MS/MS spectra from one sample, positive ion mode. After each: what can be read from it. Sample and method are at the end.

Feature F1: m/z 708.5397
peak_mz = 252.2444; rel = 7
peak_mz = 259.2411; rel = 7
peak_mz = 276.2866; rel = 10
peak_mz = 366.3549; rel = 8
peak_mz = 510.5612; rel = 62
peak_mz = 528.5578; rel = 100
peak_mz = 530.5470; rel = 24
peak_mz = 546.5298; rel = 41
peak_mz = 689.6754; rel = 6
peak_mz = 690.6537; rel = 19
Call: Composition C41H74NO8+; not identified further. A better scan would help confirm this. Elutes at 17.7 min.

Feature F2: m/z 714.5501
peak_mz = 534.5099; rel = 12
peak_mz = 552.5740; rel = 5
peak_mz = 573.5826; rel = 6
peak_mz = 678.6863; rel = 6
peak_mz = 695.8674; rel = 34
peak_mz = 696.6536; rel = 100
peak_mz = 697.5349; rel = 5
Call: Tentative composition C40H76NO9+. This ion alone may not settle the call. Much of the strong signal is not assigned to this ion. Elutes at 17.7 min.

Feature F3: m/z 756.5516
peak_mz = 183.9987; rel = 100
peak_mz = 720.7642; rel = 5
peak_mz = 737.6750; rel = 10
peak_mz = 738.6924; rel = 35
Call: Tentative composition C42H79NO8P+. A better scan would help confirm this. Elutes at 17.6 min.

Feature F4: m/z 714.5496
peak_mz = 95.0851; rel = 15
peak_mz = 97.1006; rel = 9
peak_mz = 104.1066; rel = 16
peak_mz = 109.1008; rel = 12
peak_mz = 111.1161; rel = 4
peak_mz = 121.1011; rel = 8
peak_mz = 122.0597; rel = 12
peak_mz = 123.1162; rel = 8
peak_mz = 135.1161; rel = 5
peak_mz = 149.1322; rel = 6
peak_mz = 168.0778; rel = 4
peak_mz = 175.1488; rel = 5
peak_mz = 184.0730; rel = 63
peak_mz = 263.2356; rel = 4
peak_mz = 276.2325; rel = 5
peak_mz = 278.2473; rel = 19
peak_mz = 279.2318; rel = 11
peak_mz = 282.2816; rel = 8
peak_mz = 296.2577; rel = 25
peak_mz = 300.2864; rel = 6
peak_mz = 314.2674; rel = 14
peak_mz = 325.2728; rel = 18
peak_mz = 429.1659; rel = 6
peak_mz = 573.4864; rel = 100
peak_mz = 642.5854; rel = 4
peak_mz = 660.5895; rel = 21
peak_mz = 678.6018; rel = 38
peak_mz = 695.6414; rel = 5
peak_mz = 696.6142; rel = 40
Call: Low-mass fragments fit 149.1322 C11H17+, 123.1162 C9H15+, 122.0597 C7H8NO+, 121.1011 C9H13+, 109.1008 C8H13+, 104.1066 C5H14NO+, 97.1006 C7H13+, 95.0851 C7H11+. No formula scored well. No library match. Elutes at 18.0 min.

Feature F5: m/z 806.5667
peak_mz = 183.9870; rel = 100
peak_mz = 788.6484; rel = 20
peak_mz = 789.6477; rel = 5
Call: Tentative composition C46H81NO8P+. Elutes at 18.0 min.

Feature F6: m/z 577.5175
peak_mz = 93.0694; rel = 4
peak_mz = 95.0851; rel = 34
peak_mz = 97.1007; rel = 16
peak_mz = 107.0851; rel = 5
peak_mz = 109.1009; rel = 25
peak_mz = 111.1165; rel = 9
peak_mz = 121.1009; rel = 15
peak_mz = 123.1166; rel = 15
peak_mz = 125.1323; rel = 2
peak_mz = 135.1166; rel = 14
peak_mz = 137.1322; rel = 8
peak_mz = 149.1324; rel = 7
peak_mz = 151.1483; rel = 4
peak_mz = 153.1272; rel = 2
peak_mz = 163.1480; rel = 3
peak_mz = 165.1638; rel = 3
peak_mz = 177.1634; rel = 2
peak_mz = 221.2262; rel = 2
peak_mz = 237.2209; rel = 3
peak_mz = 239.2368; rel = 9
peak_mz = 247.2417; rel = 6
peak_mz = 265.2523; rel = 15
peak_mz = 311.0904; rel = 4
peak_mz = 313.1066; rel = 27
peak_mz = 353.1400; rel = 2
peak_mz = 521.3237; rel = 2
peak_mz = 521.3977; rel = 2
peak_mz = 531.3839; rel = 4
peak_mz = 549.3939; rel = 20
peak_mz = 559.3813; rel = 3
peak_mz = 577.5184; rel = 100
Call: Likely formula C37H70O5 ([M+H-H2O]+, ion C37H69O4+). Likely class: Glycerolipids. Estimated probability 0.92. Elutes at 17.9 min.
Peak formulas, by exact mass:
93.0694 C7H9+
95.0851 C7H11+
97.1007 C7H13+
107.0851 C8H11+
109.1009 C8H13+
111.1165 C8H15+
121.1009 C9H13+
123.1166 C9H15+
125.1323 C9H17+
135.1166 C10H15+
137.1322 C10H17+
149.1324 C11H17+
151.1483 C11H19+
153.1272 C10H17O+
163.1480 C12H19+
165.1638 C12H21+
177.1634 C13H21+
221.2262 C16H29+
237.2209 C16H29O+
239.2368 C16H31O+
247.2417 C18H31+
265.2523 C18H33O+
577.5184 C37H69O4+ precursor

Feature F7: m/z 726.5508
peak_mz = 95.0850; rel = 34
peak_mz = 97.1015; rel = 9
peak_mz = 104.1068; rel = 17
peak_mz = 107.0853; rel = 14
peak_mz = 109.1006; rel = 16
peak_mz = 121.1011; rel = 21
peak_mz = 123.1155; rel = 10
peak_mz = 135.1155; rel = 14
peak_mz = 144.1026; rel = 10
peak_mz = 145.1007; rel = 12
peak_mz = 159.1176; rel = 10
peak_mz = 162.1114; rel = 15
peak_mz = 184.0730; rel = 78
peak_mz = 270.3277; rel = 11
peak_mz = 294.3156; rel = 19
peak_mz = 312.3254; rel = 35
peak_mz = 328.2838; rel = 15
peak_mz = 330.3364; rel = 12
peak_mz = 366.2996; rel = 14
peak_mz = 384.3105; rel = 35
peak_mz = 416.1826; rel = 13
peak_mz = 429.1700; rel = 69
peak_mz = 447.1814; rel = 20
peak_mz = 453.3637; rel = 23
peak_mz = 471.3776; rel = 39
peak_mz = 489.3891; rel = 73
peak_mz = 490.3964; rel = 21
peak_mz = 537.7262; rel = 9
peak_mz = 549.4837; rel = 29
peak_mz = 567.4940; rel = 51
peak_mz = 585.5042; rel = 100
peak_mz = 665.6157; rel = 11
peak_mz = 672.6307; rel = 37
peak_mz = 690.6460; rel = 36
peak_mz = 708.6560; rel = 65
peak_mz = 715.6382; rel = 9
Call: Low-mass fragments fit 145.1007 C11H13+, 121.1011 C9H13+, 109.1006 C8H13+, 107.0853 C8H11+, 104.1068 C5H14NO+, 97.1015 C7H13+, 95.0850 C7H11+. No formula scored well. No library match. Elutes at 17.7 min.

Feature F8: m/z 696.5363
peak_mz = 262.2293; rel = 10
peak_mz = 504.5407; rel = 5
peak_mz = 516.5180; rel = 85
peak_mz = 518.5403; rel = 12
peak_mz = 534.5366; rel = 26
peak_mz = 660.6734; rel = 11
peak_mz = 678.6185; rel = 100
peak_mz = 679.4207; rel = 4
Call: Likely inorganic or metal-containing ion. Estimated probability 0.80. Elutes at 18.0 min.

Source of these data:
Source given for the study: soil microbial community
Instrument: LTQ Orbitrap Velos Pro
Sample: material: arid grassland soil; time: 10 min after wet-up; treatment: rewetting with water to 19% gravimetric water; method: LC-MS/MS positive mode, reversed-phase lipidomics
Data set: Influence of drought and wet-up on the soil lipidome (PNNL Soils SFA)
Keywords: soil lipidomics, drought, wet-up
